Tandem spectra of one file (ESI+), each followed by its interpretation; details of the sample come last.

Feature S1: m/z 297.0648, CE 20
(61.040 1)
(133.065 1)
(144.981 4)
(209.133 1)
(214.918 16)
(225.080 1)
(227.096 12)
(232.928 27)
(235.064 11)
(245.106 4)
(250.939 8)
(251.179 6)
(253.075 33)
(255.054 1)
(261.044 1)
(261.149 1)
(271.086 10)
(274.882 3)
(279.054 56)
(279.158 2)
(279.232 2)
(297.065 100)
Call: Precursor loses H2O to 279.054, CO2 to 253.075. Formula: undetermined. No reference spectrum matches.

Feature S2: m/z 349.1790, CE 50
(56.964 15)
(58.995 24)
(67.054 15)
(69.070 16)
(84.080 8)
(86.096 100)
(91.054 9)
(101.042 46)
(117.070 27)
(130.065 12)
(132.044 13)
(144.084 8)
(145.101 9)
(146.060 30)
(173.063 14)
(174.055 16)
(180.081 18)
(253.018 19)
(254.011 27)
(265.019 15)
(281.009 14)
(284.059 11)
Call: Fragments with one fitting formula: 146.060 C9H8NO+, 132.044 C8H6NO+, 86.096 C5H12N+, 69.070 C5H9+, 67.054 C5H7+. Often a marker: 86.096 (leucine or isoleucine immonium); isomers are possible. Formula: undetermined. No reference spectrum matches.

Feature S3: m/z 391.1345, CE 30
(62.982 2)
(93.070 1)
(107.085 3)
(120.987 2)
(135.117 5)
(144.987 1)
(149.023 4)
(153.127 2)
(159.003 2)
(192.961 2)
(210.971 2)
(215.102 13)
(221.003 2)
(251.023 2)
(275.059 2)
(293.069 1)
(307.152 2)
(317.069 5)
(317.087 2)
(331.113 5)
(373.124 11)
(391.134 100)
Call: Precursor loses H2O to 373.124, C2H4O2 to 331.113, C6H8O6 to 215.102. Fragments with one fitting formula: 135.117 C10H15+, 107.085 C8H11+, 93.070 C7H9+. Formula: undetermined. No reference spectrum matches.

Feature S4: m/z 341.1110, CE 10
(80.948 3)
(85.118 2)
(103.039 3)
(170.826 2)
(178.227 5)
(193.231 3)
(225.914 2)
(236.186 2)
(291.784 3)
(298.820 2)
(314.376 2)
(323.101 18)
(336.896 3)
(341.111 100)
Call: Precursor loses H2O to 323.101. Fragments with one fitting formula: 103.039 C4H7O3+. Candidate ion formulas, none certain: C16H18N2NaO5+ 0.12. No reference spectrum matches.

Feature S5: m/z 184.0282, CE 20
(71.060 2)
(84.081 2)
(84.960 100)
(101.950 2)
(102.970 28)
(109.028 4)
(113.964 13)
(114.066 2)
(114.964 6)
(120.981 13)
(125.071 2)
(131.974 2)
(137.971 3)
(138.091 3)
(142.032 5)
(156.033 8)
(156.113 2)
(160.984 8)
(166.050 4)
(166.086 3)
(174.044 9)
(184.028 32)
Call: Reads as inorganic or metal-containing ion.

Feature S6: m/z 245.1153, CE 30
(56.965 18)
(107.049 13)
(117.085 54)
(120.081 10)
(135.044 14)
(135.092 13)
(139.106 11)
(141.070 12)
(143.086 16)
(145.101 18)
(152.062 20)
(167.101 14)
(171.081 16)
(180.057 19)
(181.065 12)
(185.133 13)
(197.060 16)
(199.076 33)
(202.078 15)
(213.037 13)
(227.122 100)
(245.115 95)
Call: Fragments with one fitting formula: 145.101 C11H13+, 141.070 C11H9+, 135.092 C8H11N2+, 120.081 C8H10N+, 107.049 C7H7O+. Formula: undetermined. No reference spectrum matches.

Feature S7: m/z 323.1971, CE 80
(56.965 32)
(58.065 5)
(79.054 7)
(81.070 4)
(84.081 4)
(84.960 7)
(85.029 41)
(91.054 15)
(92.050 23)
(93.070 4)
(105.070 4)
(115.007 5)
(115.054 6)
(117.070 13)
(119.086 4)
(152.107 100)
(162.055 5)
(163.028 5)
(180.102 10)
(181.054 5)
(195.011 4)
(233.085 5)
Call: Ion formula C17H27N2O4+; adduct and structure open. This scan alone may not settle the call.
Peaks: 58.065 = C3H8N+; 79.054 = C6H7+; 81.070 = C6H9+; 85.029 = C4H5O2+; 91.054 = C7H7+; 92.050 = C6H6N+; 93.070 = C7H9+; 105.070 = C8H9+; 115.054 = C9H7+; 117.070 = C9H9+; 152.107 = C9H14NO+; 162.055 = C9H8NO2+; 180.102 = C10H14NO2+

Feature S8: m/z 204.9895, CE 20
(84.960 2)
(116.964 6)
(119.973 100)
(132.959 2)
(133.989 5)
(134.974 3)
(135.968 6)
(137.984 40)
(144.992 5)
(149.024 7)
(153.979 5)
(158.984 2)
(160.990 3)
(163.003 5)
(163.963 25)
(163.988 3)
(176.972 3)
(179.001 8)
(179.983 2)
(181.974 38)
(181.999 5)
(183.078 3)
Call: Reads as inorganic or metal-containing ion.

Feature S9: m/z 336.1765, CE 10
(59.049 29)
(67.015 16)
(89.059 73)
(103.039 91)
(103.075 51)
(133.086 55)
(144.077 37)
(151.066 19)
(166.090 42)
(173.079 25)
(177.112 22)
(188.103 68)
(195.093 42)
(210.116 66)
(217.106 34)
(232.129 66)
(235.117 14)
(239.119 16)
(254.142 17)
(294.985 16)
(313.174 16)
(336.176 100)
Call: Fragments with one fitting formula: 144.077 C5H10N3O2+, 103.039 C4H7O3+, 89.059 C4H9O2+, 59.049 C3H7O+. Often a marker: 89.059 (polyethylene glycol unit); isomers are possible. Formula: undetermined. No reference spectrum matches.

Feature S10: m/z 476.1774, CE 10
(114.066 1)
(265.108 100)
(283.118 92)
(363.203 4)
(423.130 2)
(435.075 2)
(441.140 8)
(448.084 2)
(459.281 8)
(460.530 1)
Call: Likely formula C20H26O12 ([M+NH4]+, ion C20H30NO12+).
Peaks: 265.108 = C14H17O5+; 283.118 = C14H19O6+; 441.140 = C20H25O11+ (loss of H2O + NH3)

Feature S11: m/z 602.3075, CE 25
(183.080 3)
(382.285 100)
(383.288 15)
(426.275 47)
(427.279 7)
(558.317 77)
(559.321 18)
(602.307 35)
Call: Precursor loses CO2 to 558.317, C6H8O6 to 426.275. Formula: undetermined. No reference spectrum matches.

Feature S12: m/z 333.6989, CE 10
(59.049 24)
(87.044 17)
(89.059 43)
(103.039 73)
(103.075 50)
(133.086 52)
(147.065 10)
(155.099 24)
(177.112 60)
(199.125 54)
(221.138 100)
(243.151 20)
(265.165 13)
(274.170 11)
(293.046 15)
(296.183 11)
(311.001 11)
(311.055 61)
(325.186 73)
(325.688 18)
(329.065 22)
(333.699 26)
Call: Fragments with one fitting formula: 133.086 C6H13O3+, 103.075 C5H11O2+, 103.039 C4H7O3+, 89.059 C4H9O2+, 87.044 C4H7O2+, 59.049 C3H7O+. Often a marker: 133.086 (polyethylene glycol unit), 89.059 (polyethylene glycol unit); isomers are possible. Formula: undetermined. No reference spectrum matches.

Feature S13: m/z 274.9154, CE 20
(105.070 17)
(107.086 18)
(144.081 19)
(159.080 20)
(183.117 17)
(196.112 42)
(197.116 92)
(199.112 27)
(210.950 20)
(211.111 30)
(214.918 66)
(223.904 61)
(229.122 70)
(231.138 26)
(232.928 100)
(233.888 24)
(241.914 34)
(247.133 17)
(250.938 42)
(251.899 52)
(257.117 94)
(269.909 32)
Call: Formula: undetermined. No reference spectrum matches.

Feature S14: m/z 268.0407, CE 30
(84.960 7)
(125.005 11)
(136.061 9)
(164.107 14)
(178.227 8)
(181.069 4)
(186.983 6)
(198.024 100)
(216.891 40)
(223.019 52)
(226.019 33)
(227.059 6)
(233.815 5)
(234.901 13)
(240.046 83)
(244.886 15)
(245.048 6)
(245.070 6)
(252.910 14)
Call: Precursor loses CO to 240.046, CH3NO to 223.019. Formula: undetermined. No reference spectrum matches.

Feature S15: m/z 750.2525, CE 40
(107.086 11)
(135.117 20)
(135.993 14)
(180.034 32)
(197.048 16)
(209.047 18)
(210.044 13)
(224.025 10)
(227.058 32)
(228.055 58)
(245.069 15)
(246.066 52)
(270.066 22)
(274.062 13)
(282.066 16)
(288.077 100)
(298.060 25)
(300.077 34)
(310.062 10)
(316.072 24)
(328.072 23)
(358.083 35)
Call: Fragments with one fitting formula: 135.117 C10H15+, 107.086 C8H11+. Formula: undetermined. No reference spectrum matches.

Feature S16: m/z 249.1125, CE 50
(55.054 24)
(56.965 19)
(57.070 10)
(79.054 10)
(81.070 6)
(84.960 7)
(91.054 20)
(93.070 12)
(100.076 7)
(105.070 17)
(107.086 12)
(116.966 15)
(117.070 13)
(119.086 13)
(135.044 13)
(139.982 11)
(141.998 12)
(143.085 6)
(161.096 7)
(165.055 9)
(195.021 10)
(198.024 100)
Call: Tentative composition C14H17O4+. Some main peaks are unassigned, so the spectrum may be mixed.

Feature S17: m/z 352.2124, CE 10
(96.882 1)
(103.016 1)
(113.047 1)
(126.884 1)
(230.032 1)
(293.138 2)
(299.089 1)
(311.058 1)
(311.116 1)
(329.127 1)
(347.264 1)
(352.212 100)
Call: Tentative composition C19H30NO5+.

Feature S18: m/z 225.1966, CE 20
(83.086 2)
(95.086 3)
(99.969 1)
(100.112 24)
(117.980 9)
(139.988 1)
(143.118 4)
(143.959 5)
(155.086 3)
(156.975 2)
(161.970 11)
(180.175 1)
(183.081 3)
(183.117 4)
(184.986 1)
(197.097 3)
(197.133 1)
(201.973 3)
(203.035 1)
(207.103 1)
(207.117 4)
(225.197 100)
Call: Likely formula C13H24N2O ([M+H]+, ion C13H25N2O+).

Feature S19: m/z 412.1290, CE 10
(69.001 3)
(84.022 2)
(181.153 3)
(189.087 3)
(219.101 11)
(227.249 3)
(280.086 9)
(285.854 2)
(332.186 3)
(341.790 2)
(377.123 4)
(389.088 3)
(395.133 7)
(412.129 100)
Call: Tentative composition C16H22N5O6S+. This scan alone may not settle the call.

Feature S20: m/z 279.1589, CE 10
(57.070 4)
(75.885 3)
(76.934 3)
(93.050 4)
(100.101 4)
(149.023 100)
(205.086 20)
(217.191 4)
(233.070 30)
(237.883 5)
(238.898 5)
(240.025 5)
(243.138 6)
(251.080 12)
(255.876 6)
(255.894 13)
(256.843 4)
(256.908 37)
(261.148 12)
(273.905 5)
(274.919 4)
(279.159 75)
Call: Tentatively Dibutyl phthalate, CCCCOC(=O)c1ccccc1C(=O)OCCCC or a related isomer (C16H22O4, [M+H]+). Likely class: Benzene and substituted derivatives.
Peaks: 149.023 = C8H5O3+; 205.086 = C12H13O3+ (loss of C4H10O); 243.138 = C16H19O2+ (loss of 2 H2O); 279.159 = C16H23O4+ (precursor)
Possible structures for C16H22O4 [M+H]+ (probability): Dibutyl phthalate, CCCCOC(=O)c1ccccc1C(=O)OCCCC 15%; Butyl isobutyl phthalate, CCCCOC(=O)c1ccccc1C(=O)OCC(C)C 7%; none of these 78%

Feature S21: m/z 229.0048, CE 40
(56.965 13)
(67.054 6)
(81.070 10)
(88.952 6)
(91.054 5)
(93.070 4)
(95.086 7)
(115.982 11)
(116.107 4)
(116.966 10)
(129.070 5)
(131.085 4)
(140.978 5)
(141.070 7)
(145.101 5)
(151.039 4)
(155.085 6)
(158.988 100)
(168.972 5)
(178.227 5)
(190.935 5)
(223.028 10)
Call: Formula: undetermined. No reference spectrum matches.

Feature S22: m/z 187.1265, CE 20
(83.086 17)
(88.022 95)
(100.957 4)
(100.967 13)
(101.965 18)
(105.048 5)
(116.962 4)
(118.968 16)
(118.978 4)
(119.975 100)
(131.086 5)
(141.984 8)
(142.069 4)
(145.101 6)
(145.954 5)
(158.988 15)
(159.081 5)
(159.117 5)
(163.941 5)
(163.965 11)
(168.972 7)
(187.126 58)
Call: Tentative composition C9H19N2S+. This spectrum alone may not be enough to confirm it.

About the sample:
Species named by the depositors: Homo sapiens
Study: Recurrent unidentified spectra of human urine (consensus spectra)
